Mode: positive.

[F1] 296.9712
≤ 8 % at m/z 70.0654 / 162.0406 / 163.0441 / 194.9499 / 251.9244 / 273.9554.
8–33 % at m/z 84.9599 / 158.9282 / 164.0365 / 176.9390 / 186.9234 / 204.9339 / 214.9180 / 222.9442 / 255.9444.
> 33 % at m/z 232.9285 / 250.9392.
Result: Likely inorganic or metal-containing ion. Estimated probability 0.80. RT 118 s.

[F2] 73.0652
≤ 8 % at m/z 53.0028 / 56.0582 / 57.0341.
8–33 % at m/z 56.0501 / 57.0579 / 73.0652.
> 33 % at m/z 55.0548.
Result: Likely formula C4H8O ([M+H]+, ion C4H9O+). Class: Organooxygen compounds. Estimated probability 0.97. RT 100 s.
Possible structures for C4H8O [M+H]+ (probability): 2-methylpropanal, CC(C)C=O 22%; Butanone, CCC(C)=O 11%; something else 67%
Fragment ions: 73.0652: precursor; 55.0548: C4H7+ (loss of H2O)

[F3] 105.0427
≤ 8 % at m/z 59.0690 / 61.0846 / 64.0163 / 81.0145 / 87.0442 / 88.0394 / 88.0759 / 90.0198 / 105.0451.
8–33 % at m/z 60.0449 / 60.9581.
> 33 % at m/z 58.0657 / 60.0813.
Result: Tentative composition C4H6N2Na+. Another ion of the same compound would help confirm this. RT 112 s.

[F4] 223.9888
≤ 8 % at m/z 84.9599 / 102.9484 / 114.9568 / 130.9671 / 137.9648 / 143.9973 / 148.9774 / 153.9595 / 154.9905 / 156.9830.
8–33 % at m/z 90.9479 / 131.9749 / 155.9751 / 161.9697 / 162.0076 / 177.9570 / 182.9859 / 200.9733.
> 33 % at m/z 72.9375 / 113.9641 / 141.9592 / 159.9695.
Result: Likely inorganic or metal-containing ion. Estimated probability 0.80. RT 101 s.

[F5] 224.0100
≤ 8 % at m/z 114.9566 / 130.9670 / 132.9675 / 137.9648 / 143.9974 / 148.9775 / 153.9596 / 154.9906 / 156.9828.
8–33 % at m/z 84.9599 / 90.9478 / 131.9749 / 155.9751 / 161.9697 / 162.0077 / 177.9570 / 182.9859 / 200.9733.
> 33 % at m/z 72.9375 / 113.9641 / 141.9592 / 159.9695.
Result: Likely inorganic or metal-containing ion. Estimated probability 0.80. RT 107 s.

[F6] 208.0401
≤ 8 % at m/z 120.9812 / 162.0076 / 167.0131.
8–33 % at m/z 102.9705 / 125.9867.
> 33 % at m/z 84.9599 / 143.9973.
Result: Probably not a sample metabolite as such: calcium adduct ion, CaC7H10N3O2+. Estimated probability 0.80. RT 107 s.

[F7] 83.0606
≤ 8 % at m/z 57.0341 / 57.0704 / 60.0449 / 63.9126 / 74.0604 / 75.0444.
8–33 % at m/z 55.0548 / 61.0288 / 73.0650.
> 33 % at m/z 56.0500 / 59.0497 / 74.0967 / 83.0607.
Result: [M+H]+ of C4H6N2; best candidate, uncertain: Fomepizole, Cc1cn[nH]c1. Class: Azoles. Estimated probability 0.63. RT 117 s.
Possible structures for C4H6N2 [M+H]+ (probability): Fomepizole, Cc1cn[nH]c1 63%; 4-methylimidazole, Cc1cnc[nH]1 6%; something else 31%
Fragment ions: 83.0607: precursor; 56.0500: C3H6N+ (loss of HCN)

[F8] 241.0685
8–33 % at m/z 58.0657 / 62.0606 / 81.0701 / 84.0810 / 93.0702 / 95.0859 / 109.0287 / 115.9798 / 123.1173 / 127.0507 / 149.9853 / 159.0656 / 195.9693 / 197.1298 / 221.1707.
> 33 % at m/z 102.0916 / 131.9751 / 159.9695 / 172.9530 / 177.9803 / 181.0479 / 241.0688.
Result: Composition C9H14NaO6+; not identified further. Much of the strong signal is not assigned to this ion. RT 94 s.

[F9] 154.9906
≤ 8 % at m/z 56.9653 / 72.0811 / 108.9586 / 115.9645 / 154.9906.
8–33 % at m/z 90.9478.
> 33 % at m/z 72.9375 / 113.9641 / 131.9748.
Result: Likely inorganic or metal-containing ion. Estimated probability 0.80. RT 106 s.

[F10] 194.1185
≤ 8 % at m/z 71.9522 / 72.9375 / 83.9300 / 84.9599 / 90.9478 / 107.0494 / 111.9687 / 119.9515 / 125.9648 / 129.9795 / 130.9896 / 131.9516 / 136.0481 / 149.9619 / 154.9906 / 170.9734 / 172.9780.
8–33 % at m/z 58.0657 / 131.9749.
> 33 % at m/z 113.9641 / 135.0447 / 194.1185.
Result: Likely formula C11H15NO2 ([M+H]+, ion C11H16NO2+). RT 117 s.

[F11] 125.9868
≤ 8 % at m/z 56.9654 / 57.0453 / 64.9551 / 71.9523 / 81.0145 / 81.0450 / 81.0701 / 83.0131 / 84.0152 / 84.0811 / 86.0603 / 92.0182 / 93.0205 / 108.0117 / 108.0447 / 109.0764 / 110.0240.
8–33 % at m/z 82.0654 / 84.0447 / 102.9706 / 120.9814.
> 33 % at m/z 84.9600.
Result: Probably not a sample metabolite as such: calcium adduct ion, CaC3H4NO2+. Estimated probability 0.65. RT 99 s.

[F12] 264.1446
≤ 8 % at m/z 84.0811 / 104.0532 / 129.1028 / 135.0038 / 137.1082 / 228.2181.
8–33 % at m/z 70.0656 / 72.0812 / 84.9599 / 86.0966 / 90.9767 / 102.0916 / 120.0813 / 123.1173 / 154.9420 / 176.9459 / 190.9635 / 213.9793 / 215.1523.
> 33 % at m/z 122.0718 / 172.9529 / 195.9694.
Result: Tentative composition C11H22NO6+. The call may need more than this one scan. Much of the strong signal is not assigned to this ion. RT 98 s.

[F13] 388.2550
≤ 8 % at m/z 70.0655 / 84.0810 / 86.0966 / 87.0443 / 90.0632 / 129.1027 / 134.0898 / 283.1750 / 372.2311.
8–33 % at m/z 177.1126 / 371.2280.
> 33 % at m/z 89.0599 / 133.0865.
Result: [M+NH4]+ of C16H34O9, probably Octaethylene glycol, OCCOCCOCCOCCOCCOCCOCCOCCO. Class: Organooxygen compounds. Estimated probability 0.90. RT 117 s.
Possible structures for C16H34O9 [M+NH4]+ (probability): Octaethylene glycol, OCCOCCOCCOCCOCCOCCOCCOCCO 90%; something else 10%
Fragment ions: 371.2280: C16H35O9+ (loss of NH3); 177.1126: C8H17O4+ (*CCOCCOCCOCCO); 133.0865: C6H13O3+ (*CCOCCOCCO); 89.0599: C4H9O2+ (*CCOCCO); 87.0443: C4H7O2+

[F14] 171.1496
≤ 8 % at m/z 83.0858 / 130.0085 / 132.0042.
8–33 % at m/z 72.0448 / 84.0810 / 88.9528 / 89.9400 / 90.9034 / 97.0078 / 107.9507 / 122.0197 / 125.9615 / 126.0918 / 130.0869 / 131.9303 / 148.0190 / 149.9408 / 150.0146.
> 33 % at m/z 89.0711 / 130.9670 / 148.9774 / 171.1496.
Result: Composition C9H19N2O+; not identified further. Much of the strong signal is not assigned to this ion. RT 113 s.

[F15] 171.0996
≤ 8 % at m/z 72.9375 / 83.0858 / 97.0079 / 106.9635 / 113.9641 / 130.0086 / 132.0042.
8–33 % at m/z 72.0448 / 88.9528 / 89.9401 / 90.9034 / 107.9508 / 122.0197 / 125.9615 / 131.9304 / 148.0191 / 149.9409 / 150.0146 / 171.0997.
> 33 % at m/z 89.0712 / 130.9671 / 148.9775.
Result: Composition C7H16NaO3+; not identified further. Another ion of the same compound would help confirm this. Much of the strong signal is not assigned to this ion. RT 102 s.

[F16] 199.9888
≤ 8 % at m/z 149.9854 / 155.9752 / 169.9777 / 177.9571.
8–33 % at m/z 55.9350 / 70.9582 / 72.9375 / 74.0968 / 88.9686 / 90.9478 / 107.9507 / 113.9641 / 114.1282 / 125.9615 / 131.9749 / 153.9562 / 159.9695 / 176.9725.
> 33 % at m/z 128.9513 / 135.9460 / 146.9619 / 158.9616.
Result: Likely inorganic or metal-containing ion. Estimated probability 0.80. RT 104 s.

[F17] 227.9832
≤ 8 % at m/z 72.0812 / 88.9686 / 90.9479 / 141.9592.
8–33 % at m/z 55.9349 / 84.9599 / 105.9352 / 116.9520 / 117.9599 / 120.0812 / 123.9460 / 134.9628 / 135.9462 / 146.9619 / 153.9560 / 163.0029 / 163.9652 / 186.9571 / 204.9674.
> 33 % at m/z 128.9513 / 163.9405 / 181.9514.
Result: Likely inorganic or metal-containing ion. Estimated probability 0.80. RT 104 s.

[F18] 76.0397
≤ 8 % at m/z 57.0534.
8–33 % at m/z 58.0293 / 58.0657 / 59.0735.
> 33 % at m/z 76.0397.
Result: Tentative composition C2H6NO2+. RT 99 s.

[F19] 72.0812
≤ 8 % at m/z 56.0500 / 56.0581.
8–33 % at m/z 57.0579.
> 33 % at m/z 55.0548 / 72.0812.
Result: Likely formula C4H9N ([M+H]+, ion C4H10N+). Estimated probability 0.92. RT 111 s.
Possible structures (probability): Pyrrolidine, C1CCNC1 as [M+H]+ 25%; 1-amino-2-methylpropan-2-ol, CC(C)(O)CN as [M+H-H2O]+ 5%; something else 70%
Fragment ions: 72.0812: precursor; 55.0548: C4H7+ (loss of NH3)

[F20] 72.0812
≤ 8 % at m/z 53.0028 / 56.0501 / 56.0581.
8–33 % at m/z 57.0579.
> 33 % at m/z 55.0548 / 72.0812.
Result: Tentative composition C4H10N+. Estimated probability 0.87. RT 100 s.
Fragment ions: 72.0812: precursor; 55.0548: C4H7+ (loss of NH3)

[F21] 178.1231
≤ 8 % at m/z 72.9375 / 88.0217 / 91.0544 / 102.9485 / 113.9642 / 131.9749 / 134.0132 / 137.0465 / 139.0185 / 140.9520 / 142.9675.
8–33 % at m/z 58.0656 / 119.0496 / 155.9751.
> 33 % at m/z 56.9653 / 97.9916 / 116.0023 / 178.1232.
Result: Tentative composition C11H16NO+. The call may need more than this one scan. Much of the strong signal is not assigned to this ion. RT 112 s.

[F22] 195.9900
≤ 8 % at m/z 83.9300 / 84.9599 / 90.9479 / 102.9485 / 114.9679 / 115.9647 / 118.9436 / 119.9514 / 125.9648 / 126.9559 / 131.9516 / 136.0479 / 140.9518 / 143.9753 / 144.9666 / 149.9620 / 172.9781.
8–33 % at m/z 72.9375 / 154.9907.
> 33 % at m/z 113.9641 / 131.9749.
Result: Likely inorganic or metal-containing ion. Estimated probability 0.80. RT 108 s.

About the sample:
Sample origin: Mus musculus
Mass spectrometer: Q Exactive
Study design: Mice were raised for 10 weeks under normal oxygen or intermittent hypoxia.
Sample: material: aorta
Data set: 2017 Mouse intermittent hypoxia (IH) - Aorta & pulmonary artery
